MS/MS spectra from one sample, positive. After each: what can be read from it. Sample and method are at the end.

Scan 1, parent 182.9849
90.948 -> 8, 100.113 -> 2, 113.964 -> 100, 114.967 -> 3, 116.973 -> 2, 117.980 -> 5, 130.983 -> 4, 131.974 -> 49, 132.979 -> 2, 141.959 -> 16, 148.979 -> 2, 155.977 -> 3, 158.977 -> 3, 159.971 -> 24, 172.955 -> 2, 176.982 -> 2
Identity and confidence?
Likely inorganic or metal-containing ion. Eluted at 77 s.

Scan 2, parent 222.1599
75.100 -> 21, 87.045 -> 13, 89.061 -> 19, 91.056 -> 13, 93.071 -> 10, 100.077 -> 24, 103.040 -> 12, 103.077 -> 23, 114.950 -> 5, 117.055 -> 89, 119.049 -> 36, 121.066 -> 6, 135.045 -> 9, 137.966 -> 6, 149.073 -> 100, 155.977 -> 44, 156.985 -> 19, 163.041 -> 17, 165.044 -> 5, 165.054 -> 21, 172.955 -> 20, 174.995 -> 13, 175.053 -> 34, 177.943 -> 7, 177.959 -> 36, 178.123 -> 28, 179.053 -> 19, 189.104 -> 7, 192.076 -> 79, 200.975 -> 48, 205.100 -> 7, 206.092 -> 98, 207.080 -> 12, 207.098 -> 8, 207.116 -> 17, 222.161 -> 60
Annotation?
Likely formula C12H19N3O ([M+H]+, ion C12H20N3O+). Some main peaks are unassigned, so the spectrum may be mixed. Eluted at 77 s.

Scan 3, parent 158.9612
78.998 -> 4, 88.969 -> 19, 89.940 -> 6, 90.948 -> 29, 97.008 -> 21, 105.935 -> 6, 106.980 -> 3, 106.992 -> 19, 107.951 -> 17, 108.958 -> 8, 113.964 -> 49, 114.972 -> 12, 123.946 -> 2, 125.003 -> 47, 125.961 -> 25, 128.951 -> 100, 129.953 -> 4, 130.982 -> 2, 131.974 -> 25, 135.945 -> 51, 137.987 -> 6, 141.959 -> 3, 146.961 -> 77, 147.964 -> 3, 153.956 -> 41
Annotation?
Likely inorganic or metal-containing ion. Eluted at 78 s.

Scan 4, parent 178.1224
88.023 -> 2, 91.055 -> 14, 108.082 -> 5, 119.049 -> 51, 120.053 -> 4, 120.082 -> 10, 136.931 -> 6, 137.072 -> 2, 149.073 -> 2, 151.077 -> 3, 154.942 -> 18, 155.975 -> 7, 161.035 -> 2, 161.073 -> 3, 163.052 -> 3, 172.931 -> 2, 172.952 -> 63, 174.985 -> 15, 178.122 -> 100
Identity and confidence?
Composition C11H16NO+; not identified further. Eluted at 79 s.

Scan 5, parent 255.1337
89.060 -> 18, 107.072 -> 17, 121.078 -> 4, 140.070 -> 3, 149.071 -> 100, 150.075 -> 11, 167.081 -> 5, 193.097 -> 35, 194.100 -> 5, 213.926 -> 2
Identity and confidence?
Tentatively Cc1ccc(NC(=O)OCCOCCO)cc1N or a related isomer (C12H18N2O4, [M+H]+). Likely class: Benzene and substituted derivatives. Eluted at 81 s.
Ranked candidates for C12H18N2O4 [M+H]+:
- Cc1ccc(NC(=O)OCCOCCO)cc1N: 0.39
- Cc1ccc(N)cc1NC(=O)OCCOCCO: 0.21
- Cc1c(N)cccc1NC(=O)OCCOCCO: 0.15
- not listed: 0.25
Fragment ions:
- 89.060 C4H9O2+
- 107.072 C4H11O3+
- 121.078 C7H9N2+
- 149.071 C8H9N2O+
- 167.081 C8H11N2O2+
- 193.097 C10H13N2O2+

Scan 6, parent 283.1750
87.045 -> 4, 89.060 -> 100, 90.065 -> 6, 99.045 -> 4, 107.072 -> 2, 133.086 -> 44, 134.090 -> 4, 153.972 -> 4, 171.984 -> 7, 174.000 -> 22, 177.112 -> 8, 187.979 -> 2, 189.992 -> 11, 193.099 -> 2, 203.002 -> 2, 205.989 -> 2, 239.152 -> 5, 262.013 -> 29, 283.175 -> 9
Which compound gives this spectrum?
[M+H]+ of C12H26O7; best candidate, uncertain: Hexaethylene glycol, OCCOCCOCCOCCOCCOCCO. Likely class: Organooxygen compounds. Eluted at 82 s.
Ranked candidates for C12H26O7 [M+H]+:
- Hexaethylene glycol, OCCOCCOCCOCCOCCOCCO: 0.69
- not listed: 0.31
Fragment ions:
- 89.060 C4H9O2+
- 177.112 C8H17O4+
- 239.152 C10H23O6+
- 283.175 precursor

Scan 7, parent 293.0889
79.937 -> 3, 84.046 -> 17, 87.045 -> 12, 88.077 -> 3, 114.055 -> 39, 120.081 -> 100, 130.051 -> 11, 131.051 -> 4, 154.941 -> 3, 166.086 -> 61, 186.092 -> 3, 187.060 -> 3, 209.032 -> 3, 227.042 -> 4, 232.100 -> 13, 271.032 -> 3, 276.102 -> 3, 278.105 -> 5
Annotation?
Likely formula C12H18N2O4 ([M+K]+, ion C12H18KN2O4+). Likely class: Benzene and substituted derivatives. This ion alone may not settle the call. Eluted at 82 s.
Fragment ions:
- 84.046 C4H6NO+
- 87.045 C4H7O2+
- 114.055 C5H8NO2+
- 120.081 C8H10N+
- 130.051 C5H8NO3+
- 131.051 C9H7O+
- 166.086 C9H12NO2+

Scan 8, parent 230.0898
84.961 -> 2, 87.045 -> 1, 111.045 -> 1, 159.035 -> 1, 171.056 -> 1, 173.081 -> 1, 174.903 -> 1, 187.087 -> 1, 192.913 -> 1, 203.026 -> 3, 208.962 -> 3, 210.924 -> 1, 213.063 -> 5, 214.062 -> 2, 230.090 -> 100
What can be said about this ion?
Composition C10H13N3NaO2+; not identified further. This ion alone may not settle the call. Eluted at 83 s.

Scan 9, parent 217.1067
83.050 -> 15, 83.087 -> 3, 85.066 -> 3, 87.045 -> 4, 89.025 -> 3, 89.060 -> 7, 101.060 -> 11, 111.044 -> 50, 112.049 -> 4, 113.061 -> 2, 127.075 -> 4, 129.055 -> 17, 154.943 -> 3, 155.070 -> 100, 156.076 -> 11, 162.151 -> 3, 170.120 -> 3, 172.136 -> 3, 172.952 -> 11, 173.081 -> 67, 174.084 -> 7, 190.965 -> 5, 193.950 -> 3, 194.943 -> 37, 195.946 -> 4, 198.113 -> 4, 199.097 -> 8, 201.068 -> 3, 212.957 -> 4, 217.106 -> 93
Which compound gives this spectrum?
Best ion formula, uncertain: C10H17O5+. Eluted at 84 s.
Fragment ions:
- 83.050 C5H7O+
- 87.045 C4H7O2+
- 89.060 C4H9O2+
- 101.060 C5H9O2+
- 111.044 C6H7O2+
- 127.075 C7H11O2+
- 129.055 C6H9O3+
- 173.081 C8H13O4+
- 199.097 C10H15O4+
- 217.106 precursor

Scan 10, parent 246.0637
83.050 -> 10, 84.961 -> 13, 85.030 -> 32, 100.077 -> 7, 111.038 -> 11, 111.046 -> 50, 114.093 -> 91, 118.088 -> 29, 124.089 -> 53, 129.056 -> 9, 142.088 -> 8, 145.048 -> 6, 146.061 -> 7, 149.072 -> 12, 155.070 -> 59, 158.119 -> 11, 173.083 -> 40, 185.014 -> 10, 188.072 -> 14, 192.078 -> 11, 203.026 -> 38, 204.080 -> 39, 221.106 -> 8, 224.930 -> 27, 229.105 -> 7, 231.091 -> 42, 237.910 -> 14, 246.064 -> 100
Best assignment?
Best ion formula, uncertain: C10H13KN3O2+. This ion alone may not settle the call. Eluted at 85 s.
Fragment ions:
- 83.050 C5H7O+
- 85.030 C4H5O2+
- 100.077 C5H10NO+
- 111.046 C6H7O2+
- 114.093 C6H12NO+
- 142.088 C7H12NO2+
- 146.061 C9H8NO+
- 149.072 C8H9N2O+
- 185.014 C8H6KN2O+
- 192.078 C9H10N3O2+
- 246.064 precursor

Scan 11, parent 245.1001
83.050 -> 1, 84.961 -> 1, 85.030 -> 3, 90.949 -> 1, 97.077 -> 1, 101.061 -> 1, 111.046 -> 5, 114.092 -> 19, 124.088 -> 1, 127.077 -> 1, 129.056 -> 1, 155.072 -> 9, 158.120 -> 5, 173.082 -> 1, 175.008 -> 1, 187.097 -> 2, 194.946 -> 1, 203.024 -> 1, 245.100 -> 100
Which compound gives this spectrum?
Best ion formula, uncertain: C10H14N4NaO2+. This scan alone may not settle the call. Eluted at 86 s.
Fragment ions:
- 83.050 C5H7O+
- 85.030 C4H5O2+
- 101.061 C5H9O2+
- 111.046 C6H7O2+
- 114.092 C6H12NO+
- 173.082 C9H9N4+
- 245.100 precursor

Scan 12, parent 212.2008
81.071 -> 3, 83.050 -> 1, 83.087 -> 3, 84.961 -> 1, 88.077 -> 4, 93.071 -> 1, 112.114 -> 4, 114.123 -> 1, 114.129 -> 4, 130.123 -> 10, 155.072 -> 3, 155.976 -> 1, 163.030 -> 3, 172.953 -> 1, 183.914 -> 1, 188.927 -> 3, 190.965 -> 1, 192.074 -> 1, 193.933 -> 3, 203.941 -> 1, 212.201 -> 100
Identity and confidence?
Likely formula C13H25NO ([M+H]+, ion C13H26NO+). Eluted at 87 s.
Ranked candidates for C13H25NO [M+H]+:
- N-cyclohexyl-N,4-dimethylpentanamide, CC(C)CCC(=O)N(C)C1CCCCC1: 0.11
- not listed: 0.89
Fragment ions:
- 81.071 C6H9+
- 83.050 C5H7O+
- 83.087 C6H11+
- 88.077 C4H10NO+
- 93.071 C7H9+
- 112.114 C7H14N+
- 114.129 C7H16N+
- 130.123 C7H16NO+
- 212.201 precursor

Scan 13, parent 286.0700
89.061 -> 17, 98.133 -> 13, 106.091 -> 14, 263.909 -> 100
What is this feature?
Likely inorganic or metal-containing ion. This scan alone may not settle the call. Eluted at 88 s.

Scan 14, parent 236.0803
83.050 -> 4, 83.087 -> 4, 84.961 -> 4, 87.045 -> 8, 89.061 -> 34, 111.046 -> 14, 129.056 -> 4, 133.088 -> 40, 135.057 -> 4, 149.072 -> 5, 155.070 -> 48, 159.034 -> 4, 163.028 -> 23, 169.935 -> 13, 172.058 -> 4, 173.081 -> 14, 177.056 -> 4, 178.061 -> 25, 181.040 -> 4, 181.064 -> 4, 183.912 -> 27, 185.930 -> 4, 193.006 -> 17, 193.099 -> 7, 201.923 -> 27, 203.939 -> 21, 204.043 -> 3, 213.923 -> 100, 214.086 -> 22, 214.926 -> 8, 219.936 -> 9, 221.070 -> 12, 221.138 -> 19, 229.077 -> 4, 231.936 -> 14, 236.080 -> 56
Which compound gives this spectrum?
Fragments with one fitting formula: 89.061 C4H9O2+, 87.045 C4H7O2+. Eluted at 90 s.

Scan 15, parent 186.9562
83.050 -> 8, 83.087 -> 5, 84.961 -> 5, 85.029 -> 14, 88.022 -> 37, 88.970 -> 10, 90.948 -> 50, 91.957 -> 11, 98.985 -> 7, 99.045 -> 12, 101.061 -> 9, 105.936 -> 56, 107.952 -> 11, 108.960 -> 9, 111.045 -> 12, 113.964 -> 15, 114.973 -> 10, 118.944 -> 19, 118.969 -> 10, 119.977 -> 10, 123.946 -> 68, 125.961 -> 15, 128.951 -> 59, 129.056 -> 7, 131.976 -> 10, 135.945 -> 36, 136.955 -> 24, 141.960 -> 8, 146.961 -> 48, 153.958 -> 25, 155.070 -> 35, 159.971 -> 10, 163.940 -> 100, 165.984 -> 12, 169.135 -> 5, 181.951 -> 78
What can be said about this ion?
Likely inorganic or metal-containing ion. Eluted at 91 s.

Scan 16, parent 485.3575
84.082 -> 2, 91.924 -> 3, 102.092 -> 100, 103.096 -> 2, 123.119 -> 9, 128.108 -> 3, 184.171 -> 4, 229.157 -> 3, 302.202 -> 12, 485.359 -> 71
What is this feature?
Likely CC1(C)CC(OC(=O)CCC(=O)OC2CC(C)(C)N(CCO)C(C)(C)C2)CC(C)(C)N1CCO (C26H48N2O6, [M+H]+). Eluted at 93 s.
Ranked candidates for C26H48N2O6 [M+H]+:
- CC1(C)CC(OC(=O)CCC(=O)OC2CC(C)(C)N(CCO)C(C)(C)C2)CC(C)(C)N1CCO: 0.72
- CCON1C(C)(C)CC(OC(=O)CCC(=O)OC2CC(C)(C)N(OCC)C(C)(C)C2)CC1(C)C: 0.04
- not listed: 0.24
Fragment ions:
- 102.092 C5H12NO+
- 123.119 C9H15+
- 485.359 precursor

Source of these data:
Organism or sample type: Homo sapiens
MS platform: Q Exactive
Study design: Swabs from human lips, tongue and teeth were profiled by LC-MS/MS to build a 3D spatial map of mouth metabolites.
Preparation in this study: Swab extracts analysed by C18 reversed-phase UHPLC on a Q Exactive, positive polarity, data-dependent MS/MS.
Method: C18 RP-UHPLC, Q Exactive, positive mode
Material: mouth swab
Data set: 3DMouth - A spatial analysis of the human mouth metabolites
